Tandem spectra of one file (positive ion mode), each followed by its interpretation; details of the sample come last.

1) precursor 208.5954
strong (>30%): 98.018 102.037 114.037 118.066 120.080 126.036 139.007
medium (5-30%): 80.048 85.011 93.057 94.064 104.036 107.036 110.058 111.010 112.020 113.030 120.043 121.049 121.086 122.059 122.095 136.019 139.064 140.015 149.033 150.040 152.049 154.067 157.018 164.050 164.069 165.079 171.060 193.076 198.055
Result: Not annotated. RT 1.3 min.

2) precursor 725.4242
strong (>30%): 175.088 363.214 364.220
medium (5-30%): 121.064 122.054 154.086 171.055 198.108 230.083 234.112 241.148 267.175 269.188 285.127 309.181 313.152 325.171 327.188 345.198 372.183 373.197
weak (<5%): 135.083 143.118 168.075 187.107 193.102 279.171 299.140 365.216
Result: Tentative composition C42H61O10+. This ion alone may not settle the call. RT 4.1 min.

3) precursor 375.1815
strong (>30%): 166.076 201.045
medium (5-30%): 107.084 145.096 147.113 148.120 159.050 159.114 165.068 167.083 185.133 189.161 202.050 203.040 213.157 214.167 239.172 255.205 313.150 337.254 355.263
weak (<5%): 121.070 159.003 161.131 187.149 200.024 201.005 227.125 231.168 356.261 373.279
Result: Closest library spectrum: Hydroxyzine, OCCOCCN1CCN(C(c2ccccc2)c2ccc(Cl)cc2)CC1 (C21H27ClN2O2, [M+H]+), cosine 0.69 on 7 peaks; too weak to name it. RT 4.6 min.

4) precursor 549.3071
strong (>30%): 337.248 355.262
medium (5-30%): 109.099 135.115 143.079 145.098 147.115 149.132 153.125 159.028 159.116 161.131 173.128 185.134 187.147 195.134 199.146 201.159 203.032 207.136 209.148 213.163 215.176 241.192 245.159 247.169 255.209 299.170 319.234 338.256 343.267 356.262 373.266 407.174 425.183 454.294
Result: Tentative composition C30H45O9+. RT 4.6 min.
Annotated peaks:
355.262 = C24H35O2+
337.248 = C24H33O+
299.170 = C12H27O8+
255.209 = C19H27+
247.169 = C16H23O2+
241.192 = C18H25+
215.176 = C16H23+
213.163 = C16H21+
207.136 = C13H19O2+
203.032 = C11H7O4+
199.146 = C15H19+
195.134 = C12H19O2+
187.147 = C14H19+
161.131 = C12H17+
159.116 = C12H15+
159.028 = C6H7O5+
153.125 = C10H17O+
149.132 = C11H17+
147.115 = C11H15+
145.098 = C11H13+
135.115 = C10H15+
109.099 = C8H13+

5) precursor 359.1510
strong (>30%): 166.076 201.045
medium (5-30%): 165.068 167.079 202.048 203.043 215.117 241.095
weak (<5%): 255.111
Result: Tentative formulas, best first: C18H20FN4O3+ (98% of fragment height). RT 4.6 min.

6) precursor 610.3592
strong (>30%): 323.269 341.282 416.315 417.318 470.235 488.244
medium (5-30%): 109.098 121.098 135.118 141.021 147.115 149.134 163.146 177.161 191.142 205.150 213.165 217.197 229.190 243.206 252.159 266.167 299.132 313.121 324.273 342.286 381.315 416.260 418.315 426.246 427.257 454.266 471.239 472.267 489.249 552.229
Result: Tentative composition C32H52NO10+. RT 5.2 min.
Possible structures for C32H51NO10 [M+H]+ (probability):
CC(CCC(=O)NCC(=O)O)C1CCC2C3CCC4CC(OC5OC(C(=O)O)C(O)C(O)C5O)CCC4(C)C3CCC12C 40%
something else 60%
Annotated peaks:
488.244 = C23H38NO10+
470.235 = C23H36NO9+
426.246 = C22H36NO7+
418.315 = C22H44NO6+
416.315 = C26H42NO3+
416.260 = C21H38NO7+
381.315 = C27H41O+
341.282 = C24H37O+
323.269 = C24H35+
313.121 = C22H17O2+
299.132 = C11H23O9+
252.159 = C14H22NO3+
243.206 = C18H27+
191.142 = C13H19O+
177.161 = C13H21+
163.146 = C12H19+
147.115 = C11H15+

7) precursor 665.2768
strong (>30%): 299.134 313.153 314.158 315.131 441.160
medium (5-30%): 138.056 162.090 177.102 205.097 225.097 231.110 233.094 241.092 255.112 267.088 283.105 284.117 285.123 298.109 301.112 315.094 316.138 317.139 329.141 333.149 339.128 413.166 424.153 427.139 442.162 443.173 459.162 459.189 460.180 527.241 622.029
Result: Tentative formulas, best first: C28H45N2O16+ (100% of fragment height). RT 5.4 min.

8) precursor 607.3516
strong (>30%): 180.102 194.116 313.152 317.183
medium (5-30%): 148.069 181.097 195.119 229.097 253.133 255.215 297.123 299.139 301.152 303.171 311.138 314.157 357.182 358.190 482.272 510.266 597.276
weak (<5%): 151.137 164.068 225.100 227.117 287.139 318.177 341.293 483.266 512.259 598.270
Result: C34H47N4O6+; most likely C34H46N4O6 as [M+H]+. No structure assigned. Class: Tetrapyrroles and derivatives. This scan alone may not settle the call. RT 5.6 min.
Annotated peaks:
510.266 = C32H36N3O3+
483.266 = C29H39O6+
358.190 = C23H24N3O+
357.182 = C25H25O2+
341.293 = C23H37N2+
318.177 = C17H24N3O3+
317.183 = C18H25N2O3+
313.152 = C18H21N2O3+
303.171 = C22H23O+
301.152 = C17H21N2O3+
255.215 = C13H27N4O+
253.133 = C16H17N2O+
227.117 = C14H15N2O+
225.100 = C14H13N2O+
194.116 = C11H16NO2+
181.097 = C9H13N2O2+
180.102 = C10H14NO2+
164.068 = C9H10NO2+
148.069 = C4H10N3O3+

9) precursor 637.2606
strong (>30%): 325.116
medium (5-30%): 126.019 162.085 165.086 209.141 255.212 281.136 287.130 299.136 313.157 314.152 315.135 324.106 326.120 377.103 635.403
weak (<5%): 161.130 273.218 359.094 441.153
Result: Tentative composition C34H38N4NaO7+. This ion alone may not settle the call. RT 5.7 min.
Annotated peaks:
162.085 = C5H12N3O3+
126.019 = C5H4NO3+

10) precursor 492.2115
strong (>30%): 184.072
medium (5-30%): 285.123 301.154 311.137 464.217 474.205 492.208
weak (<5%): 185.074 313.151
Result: Tentative formulas, best first: C27H30N3O6+ (91% of fragment height). Losses from the precursor: CO to 464.217. RT 6.0 min.

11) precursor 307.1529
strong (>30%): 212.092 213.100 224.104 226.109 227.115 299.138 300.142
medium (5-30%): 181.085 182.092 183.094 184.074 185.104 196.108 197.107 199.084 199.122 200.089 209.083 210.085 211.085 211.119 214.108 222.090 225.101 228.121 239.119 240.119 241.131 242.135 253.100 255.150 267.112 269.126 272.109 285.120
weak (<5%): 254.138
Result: Likely metal adduct ion. RT 6.5 min.

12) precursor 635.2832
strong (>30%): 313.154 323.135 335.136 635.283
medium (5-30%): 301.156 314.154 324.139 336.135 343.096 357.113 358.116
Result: C35H40N4NaO6+; most likely C35H40N4O6 as [M+Na]+. No structure assigned. Class: Tetrapyrroles and derivatives. RT 6.7 min.
Possible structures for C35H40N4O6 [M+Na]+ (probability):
C=CC1=C(C)C(=Cc2[nH]c(Cc3[nH]c(C=C4NC(=O)C(C)=C4C=C)c(C)c3CCC(=O)OC)c(CCC(=O)OC)c2C)NC1=O 24%
C=CC1=C(C)C(=O)NC1=Cc1[nH]c(Cc2[nH]c(C=C3NC(=O)C(C)=C3C=C)c(C)c2CCC(=O)OC)c(CCC(=O)OC)c1C 19%
C=CC1=C(C)C(=O)NC1=Cc1[nH]c(Cc2[nH]c(C=C3NC(=O)C(C)=C3C=C)c(C)c2CC(C)C(=O)O)c(CC(C)C(=O)O)c1C 6%
C=CC1=C(C)C(=Cc2[nH]c(Cc3[nH]c(C=C4NC(=O)C(C=C)=C4C)c(C)c3CCC(=O)OC)c(CCC(=O)OC)c2C)NC1=O 5%
something else 46%

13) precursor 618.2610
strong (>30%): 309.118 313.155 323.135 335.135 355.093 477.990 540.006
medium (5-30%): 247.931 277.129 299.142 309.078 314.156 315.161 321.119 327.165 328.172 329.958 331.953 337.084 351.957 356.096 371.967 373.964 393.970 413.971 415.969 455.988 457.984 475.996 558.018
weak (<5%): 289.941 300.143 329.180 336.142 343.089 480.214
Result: Tentative composition C35H37N3NaO6+. This ion alone may not settle the call. RT 7.0 min.

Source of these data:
Sample origin: Homo sapiens
Mass spectrometer: maXis
Material: plasma
Title: S aureus infection biomarkers
